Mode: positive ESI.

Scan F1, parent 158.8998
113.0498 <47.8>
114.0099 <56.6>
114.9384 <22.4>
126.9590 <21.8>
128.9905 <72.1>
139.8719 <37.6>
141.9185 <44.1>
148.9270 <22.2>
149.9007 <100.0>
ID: Reads as inorganic or metal-containing ion. Observed at 18.8 min.

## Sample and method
Sample origin: Fungi
Instrument: amaZon X
Preparation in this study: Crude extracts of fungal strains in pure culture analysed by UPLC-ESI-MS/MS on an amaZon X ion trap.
Sample: material: crude extract of pure fungal culture; setting: root endosphere isolate; method: UPLC-ESI-MS/MS, amaZon X
Study: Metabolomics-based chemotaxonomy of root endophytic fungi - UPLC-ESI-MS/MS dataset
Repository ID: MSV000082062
